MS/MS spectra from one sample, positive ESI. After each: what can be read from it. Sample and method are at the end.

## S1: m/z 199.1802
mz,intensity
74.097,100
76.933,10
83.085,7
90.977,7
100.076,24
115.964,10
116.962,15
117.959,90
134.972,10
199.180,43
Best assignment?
C11H23N2O+; most likely C11H22N2O as [M+H]+. No structure assigned. Retention 7.5 min.
Structure candidates for C11H22N2O [M+H]+, most likely first: 3-cyclohexyl-1,1-diethylurea, CCN(CC)C(=O)NC1CCCCC1: 0.49; none of these: 0.51
Peak assignments: 74.097 C4H12N+ (C7H11NO lost); 83.085 C6H11+ (C5H12N2O lost); 100.076 C5H10NO+ (C6H13N lost); 199.180 C11H23N2O+ precursor

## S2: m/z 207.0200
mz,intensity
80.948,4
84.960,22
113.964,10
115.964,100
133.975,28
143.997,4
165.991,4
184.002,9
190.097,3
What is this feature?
Likely inorganic or metal-containing ion. Retention 7.7 min.

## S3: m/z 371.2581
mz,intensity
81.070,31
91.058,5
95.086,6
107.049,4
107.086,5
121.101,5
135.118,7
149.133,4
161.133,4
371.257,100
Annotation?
C24H35O3+; most likely C24H34O3 as [M+H]+. No structure assigned. Class: Steroids and steroid derivatives. Retention 6.7 min.
Structure candidates for C24H34O3 [M+H]+, most likely first: CC(CCC(=O)O)C1CCC2C3C(=O)C=C4C=CCCC4(C)C3CCC12C (in silico): 0.11; CC12CCC(O)CC1=CC(=O)C1C2CCC2(C)C1CC(O)C2C1=CCCC1: 0.10; CC(CCC(=O)O)C1CCC2C3=CC=C4CC(=O)CCC4(C)C3CCC21C: 0.06; none of these: 0.73
Peak assignments: 81.070 C6H9+; 95.086 C7H11+; 107.049 C7H7O+; 107.086 C8H11+; 121.101 C9H13+; 135.118 C10H15+; 149.133 C11H17+; 161.133 C12H17+; 371.257 C24H35O3+ precursor

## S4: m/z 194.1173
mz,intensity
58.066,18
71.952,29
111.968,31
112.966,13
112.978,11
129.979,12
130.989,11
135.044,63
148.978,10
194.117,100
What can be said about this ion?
C11H16NO2+; most likely C11H16NO2 as [M]+. No structure assigned. Retention 6.8 min.

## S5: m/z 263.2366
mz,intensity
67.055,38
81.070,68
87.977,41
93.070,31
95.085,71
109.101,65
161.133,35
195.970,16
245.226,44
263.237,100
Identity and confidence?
Ion formula C18H31O+; adduct and structure open. Class: Fatty Acyls. Retention 7.8 min.
Peak assignments: 67.055 C5H7+ (C13H24O lost); 81.070 C6H9+ (C12H22O lost); 93.070 C7H9+ (C11H22O lost); 95.085 C7H11+ (C11H20O lost); 109.101 C8H13+ (C10H18O lost); 161.133 C12H17+ (C6H14O lost); 245.226 C18H29+ (H2O lost); 263.237 C18H31O+ precursor

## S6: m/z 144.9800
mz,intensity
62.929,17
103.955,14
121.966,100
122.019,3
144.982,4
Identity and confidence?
Likely inorganic or metal-containing ion. A better scan would help confirm this. Retention 7.2 min.

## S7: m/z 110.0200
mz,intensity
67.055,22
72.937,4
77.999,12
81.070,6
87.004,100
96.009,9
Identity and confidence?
Likely magnesium adduct ion: MgC2H4N3O+. A better scan would help confirm this. Retention 6.7 min.

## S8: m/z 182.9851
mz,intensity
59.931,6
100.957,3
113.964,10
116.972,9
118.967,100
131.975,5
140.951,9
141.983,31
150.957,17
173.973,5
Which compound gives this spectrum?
Likely inorganic or metal-containing ion. Retention 6.9 min.

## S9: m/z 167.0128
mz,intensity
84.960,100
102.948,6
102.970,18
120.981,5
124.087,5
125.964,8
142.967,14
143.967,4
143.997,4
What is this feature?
Likely inorganic or metal-containing ion. Retention 7.0 min.

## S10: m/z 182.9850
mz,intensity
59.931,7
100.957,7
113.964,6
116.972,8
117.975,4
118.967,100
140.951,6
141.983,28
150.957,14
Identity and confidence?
Likely inorganic or metal-containing ion. Retention 7.3 min.

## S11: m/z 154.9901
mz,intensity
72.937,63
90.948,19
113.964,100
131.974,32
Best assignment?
Likely inorganic or metal-containing ion. Retention 7.5 min.

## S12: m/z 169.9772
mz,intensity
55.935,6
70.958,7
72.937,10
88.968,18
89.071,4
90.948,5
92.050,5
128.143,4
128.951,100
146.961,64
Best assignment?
Likely inorganic or metal-containing ion. Retention 7.8 min.

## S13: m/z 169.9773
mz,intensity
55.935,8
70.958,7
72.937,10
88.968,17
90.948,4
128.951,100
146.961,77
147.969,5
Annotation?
Likely inorganic or metal-containing ion. Retention 6.9 min.

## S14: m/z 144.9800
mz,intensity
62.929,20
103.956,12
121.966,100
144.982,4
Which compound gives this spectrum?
Likely inorganic or metal-containing ion. A better scan would help confirm this. Retention 7.7 min.

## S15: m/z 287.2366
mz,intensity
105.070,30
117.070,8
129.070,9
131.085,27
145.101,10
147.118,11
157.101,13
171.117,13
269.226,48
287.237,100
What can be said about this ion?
Ion formula C20H31O+; adduct and structure open. A better scan would help confirm this. Retention 7.8 min.
Structure candidates for C20H32O2 [M+H-H2O]+, most likely first: 6-(4-octylphenyl)hexanoic acid, CCCCCCCCc1ccc(CCCCCC(=O)O)cc1: 0.13; 13-(4-methylphenyl)tridecanoic acid, Cc1ccc(CCCCCCCCCCCCC(=O)O)cc1: 0.04; none of these: 0.83
Peak assignments: 105.070 C8H9+ (C12H22O lost); 117.070 C9H9+ (C11H22O lost); 129.070 C10H9+ (C10H22O lost); 131.085 C10H11+ (C10H20O lost); 145.101 C11H13+ (C9H18O lost); 147.118 C11H15+ (C9H16O lost); 157.101 C12H13+ (C8H18O lost); 171.117 C13H15+ (C7H16O lost); 269.226 C20H29+ (H2O lost); 287.237 C20H31O+ precursor

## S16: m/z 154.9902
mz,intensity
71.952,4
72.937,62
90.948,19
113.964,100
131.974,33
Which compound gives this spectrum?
Likely inorganic or metal-containing ion. Retention 6.7 min.

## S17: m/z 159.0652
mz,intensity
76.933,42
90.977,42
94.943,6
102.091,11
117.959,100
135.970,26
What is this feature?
Likely inorganic or metal-containing ion. A better scan would help confirm this. Retention 7.6 min.

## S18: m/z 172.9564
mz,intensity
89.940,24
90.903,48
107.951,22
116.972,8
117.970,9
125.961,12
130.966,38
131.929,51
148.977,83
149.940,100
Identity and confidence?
Likely inorganic or metal-containing ion. Retention 7.6 min.

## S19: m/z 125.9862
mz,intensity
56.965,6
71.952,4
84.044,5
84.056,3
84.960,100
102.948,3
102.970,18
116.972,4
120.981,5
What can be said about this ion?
Likely calcium adduct ion: CaC3H4NO2+. Retention 7.1 min.

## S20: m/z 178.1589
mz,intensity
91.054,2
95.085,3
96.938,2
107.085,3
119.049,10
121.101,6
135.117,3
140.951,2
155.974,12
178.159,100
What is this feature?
Ion formula C12H20N+; adduct and structure open. Retention 7.1 min.

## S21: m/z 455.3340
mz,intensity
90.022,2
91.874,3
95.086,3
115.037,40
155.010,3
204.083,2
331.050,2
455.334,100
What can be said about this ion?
Ion formula probably C24H48NaO6+. Retention 7.0 min.
Peak assignments: 95.086 C7H11+; 115.037 C3H8NaO3+; 455.334 C24H48NaO6+ precursor

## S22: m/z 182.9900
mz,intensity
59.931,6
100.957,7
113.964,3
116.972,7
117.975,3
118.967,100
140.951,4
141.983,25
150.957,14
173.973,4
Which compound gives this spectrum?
Likely inorganic or metal-containing ion. Retention 7.8 min.

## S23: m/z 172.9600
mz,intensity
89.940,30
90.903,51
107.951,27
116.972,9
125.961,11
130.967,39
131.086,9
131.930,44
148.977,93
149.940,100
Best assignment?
Likely inorganic or metal-containing ion. Retention 7.4 min.

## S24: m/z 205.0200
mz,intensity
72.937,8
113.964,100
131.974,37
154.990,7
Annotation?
Likely inorganic or metal-containing ion. Retention 7.6 min.

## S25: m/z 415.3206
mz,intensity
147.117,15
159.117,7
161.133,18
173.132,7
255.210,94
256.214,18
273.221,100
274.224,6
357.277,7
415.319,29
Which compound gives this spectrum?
C27H43O3+; most likely C27H42O3 as [M+H]+. No structure assigned. Retention 6.8 min.
Structure candidates for C27H42O3 [M+H]+, most likely first: CC1COC23OC4CC5C6CCC7CC(O)CCC7(C)C6CCC5(C)C4C2(C)C3C1: 0.08; CC1C=CC2(OC1)OC1CC3C4CCC5CC(O)CCC5(C)C4CCC3(C)C1C2C (in silico): 0.07; none of these: 0.85
Peak assignments: 147.117 C11H15+; 159.117 C12H15+; 161.133 C12H17+; 173.132 C13H17+; 255.210 C19H27+ (C8H16O3 lost); 273.221 C19H29O+ (C8H14O2 lost); 415.319 C27H43O3+ precursor

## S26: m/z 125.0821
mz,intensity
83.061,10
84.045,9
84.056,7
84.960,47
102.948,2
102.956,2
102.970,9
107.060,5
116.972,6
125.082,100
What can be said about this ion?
C5H9N4+; most likely C5H8N4 as [M+H]+. No structure assigned. Retention 7.6 min.

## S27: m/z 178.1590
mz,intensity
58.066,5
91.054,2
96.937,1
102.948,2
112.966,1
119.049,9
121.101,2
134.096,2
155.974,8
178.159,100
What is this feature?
Ion formula C12H20N+; adduct and structure open. Retention 7.5 min.

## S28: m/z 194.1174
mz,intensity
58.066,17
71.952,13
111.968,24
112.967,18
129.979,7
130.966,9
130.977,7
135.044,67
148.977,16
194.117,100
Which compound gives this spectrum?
C11H16NO2+; most likely C11H16NO2 as [M]+. No structure assigned. Retention 7.7 min.

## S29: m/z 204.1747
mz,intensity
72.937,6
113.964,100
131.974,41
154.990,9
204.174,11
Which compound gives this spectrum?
Ion formula probably C14H22N+. Another ion of the same compound would help confirm this. Much of the strong signal is not assigned to this ion. Retention 7.4 min.

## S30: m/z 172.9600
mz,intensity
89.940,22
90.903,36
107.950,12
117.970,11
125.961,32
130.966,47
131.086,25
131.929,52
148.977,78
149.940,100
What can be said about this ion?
Likely inorganic or metal-containing ion. Retention 7.1 min.

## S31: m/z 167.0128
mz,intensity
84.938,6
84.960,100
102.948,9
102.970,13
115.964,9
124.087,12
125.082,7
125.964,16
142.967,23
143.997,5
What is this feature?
Likely inorganic or metal-containing ion. Retention 7.5 min.

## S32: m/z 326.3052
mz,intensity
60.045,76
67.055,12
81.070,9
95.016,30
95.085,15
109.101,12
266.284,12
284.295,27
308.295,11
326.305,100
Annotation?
Probably Cer 20:0;O2, C20H41NO3, as [M+H-H2O]+. Retention 6.9 min.
Peak assignments: 60.045 C2H6NO+; 67.055 C5H7+; 81.070 C6H9+; 95.085 C7H11+; 109.101 C8H13+; 266.284 C18H36N+ (C2H4O2 lost); 284.295 C18H38NO+ (C2H2O lost); 308.295 C20H38NO+ (H2O lost); 326.305 C20H40NO2+ precursor

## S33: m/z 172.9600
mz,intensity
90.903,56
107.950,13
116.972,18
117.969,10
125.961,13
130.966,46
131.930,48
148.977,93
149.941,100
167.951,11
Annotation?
Likely inorganic or metal-containing ion. Retention 7.8 min.

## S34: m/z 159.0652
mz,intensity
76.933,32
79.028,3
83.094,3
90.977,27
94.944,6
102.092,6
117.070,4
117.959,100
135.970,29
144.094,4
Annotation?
Likely inorganic or metal-containing ion. A better scan would help confirm this. Retention 7.0 min.

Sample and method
Organism: Rattus
MS platform: Q Exactive
Preparation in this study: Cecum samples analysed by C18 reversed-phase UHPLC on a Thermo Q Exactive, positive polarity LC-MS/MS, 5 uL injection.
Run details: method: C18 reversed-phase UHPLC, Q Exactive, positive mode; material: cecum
Study: SEED - Rat Cecum
